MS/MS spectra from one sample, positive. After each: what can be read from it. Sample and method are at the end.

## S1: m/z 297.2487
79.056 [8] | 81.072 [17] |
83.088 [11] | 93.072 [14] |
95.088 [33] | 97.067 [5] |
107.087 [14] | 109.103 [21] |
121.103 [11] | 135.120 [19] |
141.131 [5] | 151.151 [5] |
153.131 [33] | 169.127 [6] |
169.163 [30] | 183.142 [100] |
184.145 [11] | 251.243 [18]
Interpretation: Mass differences fit CH2O2 to 251.243. Low-mass fragments fit 93.072 C7H9+, 81.072 C6H9+, 79.056 C6H7+. It comes off at 424 s.

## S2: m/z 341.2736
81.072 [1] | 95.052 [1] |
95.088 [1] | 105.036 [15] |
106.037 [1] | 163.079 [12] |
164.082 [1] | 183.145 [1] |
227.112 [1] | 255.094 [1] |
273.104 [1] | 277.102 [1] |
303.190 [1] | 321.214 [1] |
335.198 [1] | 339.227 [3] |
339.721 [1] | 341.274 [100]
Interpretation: Low-mass fragments fit 95.088 C7H11+, 81.072 C6H9+. It comes off at 425 s.

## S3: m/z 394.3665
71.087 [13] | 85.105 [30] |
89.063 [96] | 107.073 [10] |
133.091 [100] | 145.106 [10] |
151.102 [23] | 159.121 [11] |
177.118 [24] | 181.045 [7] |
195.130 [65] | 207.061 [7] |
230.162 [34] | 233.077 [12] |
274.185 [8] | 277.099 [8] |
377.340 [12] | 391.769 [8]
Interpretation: Mass differences fit NH3 to 377.340. Low-mass fragments fit 71.087 C5H11+. It comes off at 452 s.

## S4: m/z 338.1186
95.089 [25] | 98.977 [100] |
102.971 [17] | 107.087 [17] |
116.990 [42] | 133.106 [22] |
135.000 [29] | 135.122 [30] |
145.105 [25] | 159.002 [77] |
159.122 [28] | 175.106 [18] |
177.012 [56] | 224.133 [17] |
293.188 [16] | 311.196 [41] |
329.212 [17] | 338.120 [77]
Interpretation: Low-mass fragments fit 107.087 C8H11+. Formula candidates: C15H20N3O4S+ (score 0.10, explains 58%). It comes off at 475 s.

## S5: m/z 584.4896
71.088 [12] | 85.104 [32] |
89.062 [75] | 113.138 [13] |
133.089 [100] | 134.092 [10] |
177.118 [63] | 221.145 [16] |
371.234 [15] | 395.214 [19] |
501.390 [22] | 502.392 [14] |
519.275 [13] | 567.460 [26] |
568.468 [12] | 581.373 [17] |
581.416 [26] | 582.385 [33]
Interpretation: Mass differences fit NH3 to 567.460. Assigned ions: 567.460 C34H63O6+, 71.088 C5H11+. Ion formula probably C34H66NO6+. It comes off at 482 s.

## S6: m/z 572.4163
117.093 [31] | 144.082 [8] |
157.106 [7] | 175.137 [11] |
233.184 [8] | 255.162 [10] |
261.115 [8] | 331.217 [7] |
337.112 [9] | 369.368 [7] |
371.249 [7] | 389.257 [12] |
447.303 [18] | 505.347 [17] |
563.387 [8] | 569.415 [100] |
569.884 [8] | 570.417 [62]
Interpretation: Low-mass fragments fit 117.093 C6H13O2+. It comes off at 488 s.

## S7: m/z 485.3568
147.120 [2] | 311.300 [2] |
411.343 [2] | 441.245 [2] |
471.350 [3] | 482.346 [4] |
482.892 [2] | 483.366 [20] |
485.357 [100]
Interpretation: Ion formula probably C29H50NaO4+. Another ion of the same compound would help confirm this. It comes off at 489 s.

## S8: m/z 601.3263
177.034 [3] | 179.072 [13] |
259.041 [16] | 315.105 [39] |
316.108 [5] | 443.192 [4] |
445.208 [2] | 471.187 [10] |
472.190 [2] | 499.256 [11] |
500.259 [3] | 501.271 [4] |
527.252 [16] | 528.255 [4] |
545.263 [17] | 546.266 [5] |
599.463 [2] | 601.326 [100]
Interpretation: Mass differences fit C4H8 to 545.263. Formula candidates: C30H49O12+ (score 0.09, explains 97%). It comes off at 492 s.

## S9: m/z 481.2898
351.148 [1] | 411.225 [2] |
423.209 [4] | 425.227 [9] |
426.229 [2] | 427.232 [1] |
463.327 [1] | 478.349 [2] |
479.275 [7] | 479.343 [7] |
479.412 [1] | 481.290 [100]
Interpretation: Mass differences fit C4H8 to 425.227. Ion formula probably C32H37N2O2+. This scan alone may not settle the call. It comes off at 493 s.

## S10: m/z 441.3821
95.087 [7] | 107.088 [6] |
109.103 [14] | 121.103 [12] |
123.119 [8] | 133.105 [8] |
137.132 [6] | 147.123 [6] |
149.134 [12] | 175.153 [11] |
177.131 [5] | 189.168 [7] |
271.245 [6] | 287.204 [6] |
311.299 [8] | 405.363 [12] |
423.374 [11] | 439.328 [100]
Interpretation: Mass differences fit H2O to 423.374, 2 H2O to 405.363. Low-mass fragments fit 149.134 C11H17+, 123.119 C9H15+, 121.103 C9H13+, 109.103 C8H13+, 95.087 C7H11+. It comes off at 501 s.

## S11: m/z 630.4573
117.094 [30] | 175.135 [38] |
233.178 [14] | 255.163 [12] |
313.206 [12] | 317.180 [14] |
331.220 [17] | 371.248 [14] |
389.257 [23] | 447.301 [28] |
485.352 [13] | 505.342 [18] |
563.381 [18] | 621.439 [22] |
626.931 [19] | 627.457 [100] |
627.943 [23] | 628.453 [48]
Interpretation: Ion formula probably C32H65NNaO9+. Another ion of the same compound would help confirm this. It comes off at 513 s.

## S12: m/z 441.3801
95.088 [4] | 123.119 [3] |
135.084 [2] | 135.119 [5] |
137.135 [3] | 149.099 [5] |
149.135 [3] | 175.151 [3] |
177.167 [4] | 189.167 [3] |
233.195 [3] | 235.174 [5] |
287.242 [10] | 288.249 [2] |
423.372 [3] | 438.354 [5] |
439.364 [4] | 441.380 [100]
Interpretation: Mass differences fit H2O to 423.372. Low-mass fragments fit 137.135 C10H17+, 123.119 C9H15+. It comes off at 533 s.

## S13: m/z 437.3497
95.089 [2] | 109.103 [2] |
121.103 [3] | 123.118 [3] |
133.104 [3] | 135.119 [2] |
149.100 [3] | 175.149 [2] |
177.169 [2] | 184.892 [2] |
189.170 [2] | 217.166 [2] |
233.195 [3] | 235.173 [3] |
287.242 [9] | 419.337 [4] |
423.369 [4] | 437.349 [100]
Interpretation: Mass differences fit H2O to 419.337. Low-mass fragments fit 135.119 C10H15+, 123.118 C9H15+, 121.103 C9H13+, 109.103 C8H13+. It comes off at 534 s.

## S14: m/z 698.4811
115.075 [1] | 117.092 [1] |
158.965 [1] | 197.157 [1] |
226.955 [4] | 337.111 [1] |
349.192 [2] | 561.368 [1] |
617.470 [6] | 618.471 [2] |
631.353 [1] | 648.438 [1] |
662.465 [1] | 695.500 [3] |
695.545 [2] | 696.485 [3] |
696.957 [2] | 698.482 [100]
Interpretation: Mass differences fit 2 H2O to 662.465. Ion formula probably C38H69NO8P+. This scan alone may not settle the call. It comes off at 549 s.

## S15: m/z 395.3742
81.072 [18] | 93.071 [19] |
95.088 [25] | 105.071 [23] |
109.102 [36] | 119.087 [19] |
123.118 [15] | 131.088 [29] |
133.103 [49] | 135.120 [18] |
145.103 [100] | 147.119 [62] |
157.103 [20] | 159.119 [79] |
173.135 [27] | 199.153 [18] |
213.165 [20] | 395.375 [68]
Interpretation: Low-mass fragments fit 123.118 C9H15+, 109.102 C8H13+, 95.088 C7H11+, 93.071 C7H9+, 81.072 C6H9+. It comes off at 555 s.

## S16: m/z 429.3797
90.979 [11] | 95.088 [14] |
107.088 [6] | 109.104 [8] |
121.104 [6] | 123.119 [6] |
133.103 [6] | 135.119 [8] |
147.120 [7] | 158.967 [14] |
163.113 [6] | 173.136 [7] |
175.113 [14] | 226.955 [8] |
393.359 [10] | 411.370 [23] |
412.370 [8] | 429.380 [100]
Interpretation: Mass differences fit H2O to 411.370, 2 H2O to 393.359. Low-mass fragments fit 135.119 C10H15+. It comes off at 565 s.

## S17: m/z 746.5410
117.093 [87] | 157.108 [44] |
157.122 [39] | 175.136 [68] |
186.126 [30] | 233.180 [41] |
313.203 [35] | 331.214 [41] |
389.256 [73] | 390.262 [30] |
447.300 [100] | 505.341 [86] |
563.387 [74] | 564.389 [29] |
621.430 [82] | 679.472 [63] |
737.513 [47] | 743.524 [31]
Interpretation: Low-mass fragments fit 117.093 C6H13O2+. It comes off at 565 s.

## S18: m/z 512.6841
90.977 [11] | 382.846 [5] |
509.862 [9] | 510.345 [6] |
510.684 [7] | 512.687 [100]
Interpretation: Reads as inorganic or metal-containing ion. This scan alone may not settle the call. It comes off at 566 s.

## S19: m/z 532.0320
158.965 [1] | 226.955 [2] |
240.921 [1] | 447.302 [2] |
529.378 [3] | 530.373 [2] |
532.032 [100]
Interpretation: Reads as inorganic or metal-containing ion. It comes off at 578 s.

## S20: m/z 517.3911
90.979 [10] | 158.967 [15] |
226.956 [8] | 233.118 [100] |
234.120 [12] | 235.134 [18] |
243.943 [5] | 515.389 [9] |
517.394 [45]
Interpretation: C30H54NaO5+; most likely C30H54O5 as [M+Na]+. No structure assigned. This scan alone may not settle the call. It comes off at 585 s.

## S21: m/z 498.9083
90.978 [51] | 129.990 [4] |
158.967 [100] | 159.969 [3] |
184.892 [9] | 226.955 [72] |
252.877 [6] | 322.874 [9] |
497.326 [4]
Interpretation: Likely salt cluster ion: C7H3O10F6Na6+. It comes off at 595 s.

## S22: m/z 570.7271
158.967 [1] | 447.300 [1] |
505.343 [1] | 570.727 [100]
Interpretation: Reads as inorganic or metal-containing ion. This scan alone may not settle the call. It comes off at 602 s.

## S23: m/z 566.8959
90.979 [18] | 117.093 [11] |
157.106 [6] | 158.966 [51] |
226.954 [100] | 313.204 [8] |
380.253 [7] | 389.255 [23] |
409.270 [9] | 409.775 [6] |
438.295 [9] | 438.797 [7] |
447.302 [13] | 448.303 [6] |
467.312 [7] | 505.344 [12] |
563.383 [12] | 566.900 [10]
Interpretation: Likely salt cluster ion: C8O8F12Na5+. This scan alone may not settle the call. It comes off at 604 s.

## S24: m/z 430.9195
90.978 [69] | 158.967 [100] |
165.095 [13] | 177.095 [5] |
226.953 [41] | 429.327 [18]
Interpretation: Likely salt cluster ion: C6H6O12Na7+. It comes off at 611 s.

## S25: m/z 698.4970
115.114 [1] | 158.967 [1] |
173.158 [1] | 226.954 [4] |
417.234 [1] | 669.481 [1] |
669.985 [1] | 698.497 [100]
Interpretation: Reads as inorganic or metal-containing ion. This scan alone may not settle the call. It comes off at 616 s.

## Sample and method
Organism or sample type: Homo sapiens
MS platform: impact
Sample metadata: clinical group: healthy; method: C18 reverse phase, positive ESI, Bruker Maxis Impact; extract: methanol-water (1:1); material: feces
Dataset: SEED Grants - - Fecal
Tags: GNPS, SEED Grants, Metabolomics, Fecal
